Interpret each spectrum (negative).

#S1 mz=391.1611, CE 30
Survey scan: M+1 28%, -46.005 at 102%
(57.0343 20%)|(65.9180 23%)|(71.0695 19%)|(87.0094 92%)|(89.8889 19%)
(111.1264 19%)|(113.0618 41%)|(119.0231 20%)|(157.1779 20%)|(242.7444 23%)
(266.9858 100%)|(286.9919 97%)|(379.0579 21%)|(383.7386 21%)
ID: Low-mass fragments fit 87.0094 C3H3O3-, 57.0343 C3H5O-. No confident formula. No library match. It comes off at 26.6 min.

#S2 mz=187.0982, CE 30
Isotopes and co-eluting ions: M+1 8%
(59.0137 6%) [C2H3O2- (loss of C7H12O2)]|(87.0094 3%)|(92.9966 2%)|(97.0668 4%)|(99.9269 3%)
(116.9967 3%)|(119.0358 5%) [C4H7O4- (loss of C5H8)]|(125.0617 6%) [C7H9O2- (loss of C2H6O2)]|(125.0981 100%) [C8H13O- (loss of CH2O3)]|(126.1016 5%)
(129.0567 3%)|(143.0722 20%) [C7H11O3- (loss of C2H4O)]|(143.1085 3%)|(169.0512 2%)|(169.0878 2%)
(187.0982 94%) [precursor]
ID: Tentative composition C9H15O4-. This spectrum alone may not be enough to confirm it. It comes off at 26.6 min.

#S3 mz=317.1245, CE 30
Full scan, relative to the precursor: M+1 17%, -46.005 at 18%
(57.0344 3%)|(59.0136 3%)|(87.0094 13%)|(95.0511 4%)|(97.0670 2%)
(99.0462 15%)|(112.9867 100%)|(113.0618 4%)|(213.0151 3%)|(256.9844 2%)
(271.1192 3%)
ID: Tentative composition C14H21O8-. This spectrum alone may not be enough to confirm it. It comes off at 26.6 min.

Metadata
Sample origin: Homo sapiens
Instrument: Thermo Q Exactive Orbitrap
Extract: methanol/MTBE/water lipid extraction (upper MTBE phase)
Material: pancreatic cancer cells
Strain: MiaPaCa-2
Run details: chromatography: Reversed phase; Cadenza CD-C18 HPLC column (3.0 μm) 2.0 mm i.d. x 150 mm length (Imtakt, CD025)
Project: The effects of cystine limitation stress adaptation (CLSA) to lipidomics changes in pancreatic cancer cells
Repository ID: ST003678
